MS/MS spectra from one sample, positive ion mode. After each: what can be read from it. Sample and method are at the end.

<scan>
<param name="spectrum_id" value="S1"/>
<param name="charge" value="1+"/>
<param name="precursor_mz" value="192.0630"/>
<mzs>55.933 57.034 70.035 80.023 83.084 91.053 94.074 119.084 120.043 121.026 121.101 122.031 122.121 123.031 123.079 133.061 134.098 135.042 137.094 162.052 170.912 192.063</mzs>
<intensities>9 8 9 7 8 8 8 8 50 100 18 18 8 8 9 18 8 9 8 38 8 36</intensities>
<annotation>"" "C3H5O+" "" "" "" "C7H7+" "" "" "C7H6NO+ (C3H4O2 lost)" "C7H5O2+ (C3H5NO lost)" "" "" "" "" "" "" "" "C8H7O2+ (C2H3NO lost)" "" "" "" "precursor"</annotation>
</scan>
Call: Ion C10H10NO3+, likely [M+H]+ of C10H9NO3; structure open. A better scan would help confirm this. Eluted at 1498 s.

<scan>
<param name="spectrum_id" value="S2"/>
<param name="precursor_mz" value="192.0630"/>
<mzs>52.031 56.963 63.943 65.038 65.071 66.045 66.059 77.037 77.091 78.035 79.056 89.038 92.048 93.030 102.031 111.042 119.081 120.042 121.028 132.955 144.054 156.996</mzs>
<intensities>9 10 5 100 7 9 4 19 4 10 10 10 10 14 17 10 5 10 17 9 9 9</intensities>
<annotation>"" "" "" "C5H5+" "" "" "" "" "" "" "" "C7H5+" "C6H6N+" "" "" "C6H7O2+ (C4H3NO lost)" "" "" "C7H5O2+ (C3H5NO lost)" "" "" ""</annotation>
</scan>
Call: Tentative composition C10H10NO3+. A better scan would help confirm this. Eluted at 1494 s.

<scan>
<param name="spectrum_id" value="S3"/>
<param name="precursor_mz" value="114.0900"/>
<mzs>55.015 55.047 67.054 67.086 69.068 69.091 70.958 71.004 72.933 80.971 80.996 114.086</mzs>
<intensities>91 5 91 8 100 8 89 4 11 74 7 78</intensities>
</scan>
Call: Neutral losses: CH3NO to 69.068. By mass alone: 67.054 C5H7+. No confident formula. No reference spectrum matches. Eluted at 1499 s.

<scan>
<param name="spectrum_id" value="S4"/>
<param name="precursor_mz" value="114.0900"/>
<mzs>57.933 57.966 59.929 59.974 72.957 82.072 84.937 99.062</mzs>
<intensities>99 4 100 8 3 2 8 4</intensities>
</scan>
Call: Tentative composition C6H12NO+. A better scan would help confirm this. Some main peaks are unassigned, so the spectrum may be mixed. Eluted at 1490 s.

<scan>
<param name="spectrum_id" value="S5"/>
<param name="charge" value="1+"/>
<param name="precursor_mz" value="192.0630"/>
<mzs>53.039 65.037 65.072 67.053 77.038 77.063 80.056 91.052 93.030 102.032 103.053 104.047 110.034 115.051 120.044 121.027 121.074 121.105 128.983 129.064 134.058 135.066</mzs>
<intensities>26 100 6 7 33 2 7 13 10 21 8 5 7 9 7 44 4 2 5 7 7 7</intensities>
<annotation>"C4H5+" "C5H5+" "" "C5H7+" "C6H5+" "" "" "" "" "C7H4N+ (C3H6O3 lost)" "C8H7+ (C2H3NO3 lost)" "" "" "" "C7H6NO+ (C3H4O2 lost)" "C7H5O2+ (C3H5NO lost)" "" "" "" "" "" ""</annotation>
</scan>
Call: Tentative composition C10H10NO3+. A better scan would help confirm this. Eluted at 1499 s.

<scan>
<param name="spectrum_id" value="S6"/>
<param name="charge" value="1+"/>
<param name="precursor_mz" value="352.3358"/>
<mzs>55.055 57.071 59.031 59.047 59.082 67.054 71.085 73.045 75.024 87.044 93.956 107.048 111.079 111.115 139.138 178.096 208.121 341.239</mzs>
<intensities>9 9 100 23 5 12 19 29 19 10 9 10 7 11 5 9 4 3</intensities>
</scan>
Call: By mass alone: 111.115 C8H15+, 87.044 C4H7O2+, 71.085 C5H11+, 67.054 C5H7+. No confident formula. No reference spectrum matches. Eluted at 1493 s.

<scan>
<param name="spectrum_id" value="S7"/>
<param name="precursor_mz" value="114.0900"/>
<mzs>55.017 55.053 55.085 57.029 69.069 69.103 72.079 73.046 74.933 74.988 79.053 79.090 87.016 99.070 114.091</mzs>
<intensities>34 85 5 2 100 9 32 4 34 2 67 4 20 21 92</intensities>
<annotation>"C3H3O+ (C3H9N lost)" "C4H7+ (C2H5NO lost)" "" "" "C5H9+ (CH3NO lost)" "" "C4H10N+ (C2H2O lost)" "" "" "" "C6H7+ (H2O + NH3 lost)" "" "" "" "precursor"</annotation>
</scan>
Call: Ion C6H12NO+, likely [M+H]+ of C6H11NO; structure open. Eluted at 1489 s.
Candidates, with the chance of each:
Caprolactam, OC1=NCCCCC1 as [M+H]+: 30%
Aminocaproic acid, NCCCCCC(=O)O as [M+H-H2O]+: 23%
other: 47%

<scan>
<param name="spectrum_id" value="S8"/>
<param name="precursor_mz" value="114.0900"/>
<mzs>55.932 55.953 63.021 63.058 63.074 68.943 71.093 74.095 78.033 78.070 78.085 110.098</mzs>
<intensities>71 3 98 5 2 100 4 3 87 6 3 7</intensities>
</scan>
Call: Ion formula C6H12NO+; adduct and structure open. A better scan would help confirm this. Some main peaks are unassigned, so the spectrum may be mixed. Eluted at 1495 s.

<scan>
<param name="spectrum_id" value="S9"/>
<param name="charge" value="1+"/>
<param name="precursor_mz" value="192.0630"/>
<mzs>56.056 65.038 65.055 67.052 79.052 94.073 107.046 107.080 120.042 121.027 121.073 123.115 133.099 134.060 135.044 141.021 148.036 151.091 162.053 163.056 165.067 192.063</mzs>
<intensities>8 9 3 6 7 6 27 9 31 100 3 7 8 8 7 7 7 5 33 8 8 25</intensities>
<annotation>"" "C5H5+" "" "" "" "" "" "" "C7H6NO+ (C3H4O2 lost)" "C7H5O2+ (C3H5NO lost)" "" "" "" "" "" "" "" "" "C9H8NO2+ (CH2O lost)" "" "" "precursor"</annotation>
</scan>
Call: Tentative composition C10H10NO3+. Eluted at 1502 s.

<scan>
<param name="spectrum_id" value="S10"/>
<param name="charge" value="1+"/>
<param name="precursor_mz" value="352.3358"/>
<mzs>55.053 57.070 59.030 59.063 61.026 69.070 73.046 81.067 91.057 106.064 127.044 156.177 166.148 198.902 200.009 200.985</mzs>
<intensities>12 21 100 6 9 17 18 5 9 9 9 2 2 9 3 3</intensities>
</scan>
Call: By mass alone: 106.064 C7H8N+, 69.070 C5H9+, 57.070 C4H9+, 55.053 C4H7+. No confident formula. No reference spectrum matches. Eluted at 1489 s.

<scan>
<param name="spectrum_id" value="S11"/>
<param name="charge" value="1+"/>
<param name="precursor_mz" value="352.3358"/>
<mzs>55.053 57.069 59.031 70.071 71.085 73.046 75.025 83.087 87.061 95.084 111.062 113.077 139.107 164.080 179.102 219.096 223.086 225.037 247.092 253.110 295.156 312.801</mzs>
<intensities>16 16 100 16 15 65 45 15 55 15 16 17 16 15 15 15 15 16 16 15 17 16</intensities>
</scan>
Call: By mass alone: 95.084 C7H11+, 71.085 C5H11+, 57.069 C4H9+, 55.053 C4H7+. No confident formula. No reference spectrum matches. Eluted at 1497 s.

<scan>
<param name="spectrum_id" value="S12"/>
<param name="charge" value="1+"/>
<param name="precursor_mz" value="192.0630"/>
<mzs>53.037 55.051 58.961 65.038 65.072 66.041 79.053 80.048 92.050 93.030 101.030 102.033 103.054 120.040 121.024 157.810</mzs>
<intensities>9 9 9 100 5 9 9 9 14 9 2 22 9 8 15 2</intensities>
<annotation>"" "" "" "C5H5+" "" "" "C6H7+" "C5H6N+" "C6H6N+" "" "" "C7H4N+ (C3H6O3 lost)" "C8H7+ (C2H3NO3 lost)" "" "" ""</annotation>
</scan>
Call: Ion C10H10NO3+, likely [M+H]+ of C10H9NO3; structure open. A better scan would help confirm this. Eluted at 1502 s.

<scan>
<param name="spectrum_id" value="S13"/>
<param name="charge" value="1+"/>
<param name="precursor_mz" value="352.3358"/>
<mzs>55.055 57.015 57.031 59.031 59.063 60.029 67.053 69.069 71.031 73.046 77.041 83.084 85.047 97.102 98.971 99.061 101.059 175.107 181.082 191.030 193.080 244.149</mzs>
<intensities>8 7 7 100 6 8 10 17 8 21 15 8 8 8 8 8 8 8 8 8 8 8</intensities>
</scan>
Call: By mass alone: 101.059 C5H9O2+, 83.084 C6H11+, 69.069 C5H9+, 67.053 C5H7+, 55.055 C4H7+. No confident formula. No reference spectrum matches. Eluted at 1504 s.

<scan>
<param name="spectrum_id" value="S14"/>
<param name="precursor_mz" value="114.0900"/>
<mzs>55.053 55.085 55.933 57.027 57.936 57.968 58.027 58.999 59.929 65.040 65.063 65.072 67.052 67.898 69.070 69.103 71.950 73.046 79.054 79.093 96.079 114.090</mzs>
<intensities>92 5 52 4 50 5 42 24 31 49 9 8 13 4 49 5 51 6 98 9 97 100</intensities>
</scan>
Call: Ion C6H12NO+, likely [M+H]+ of C6H11NO; structure open. Eluted at 1494 s.

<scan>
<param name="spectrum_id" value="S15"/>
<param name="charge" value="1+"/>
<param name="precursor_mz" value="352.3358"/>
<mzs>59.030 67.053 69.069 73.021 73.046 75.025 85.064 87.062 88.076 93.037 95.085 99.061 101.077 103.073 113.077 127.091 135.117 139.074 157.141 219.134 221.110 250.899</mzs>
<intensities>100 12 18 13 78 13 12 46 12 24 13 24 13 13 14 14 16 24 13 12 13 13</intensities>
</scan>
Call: By mass alone: 135.117 C10H15+, 95.085 C7H11+, 88.076 C4H10NO+, 69.069 C5H9+, 67.053 C5H7+. No confident formula. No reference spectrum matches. Eluted at 1503 s.

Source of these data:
Instrument: 6520 Quadrupole Time-of-Flight LC/MS
This injection: run type: blank
Dataset: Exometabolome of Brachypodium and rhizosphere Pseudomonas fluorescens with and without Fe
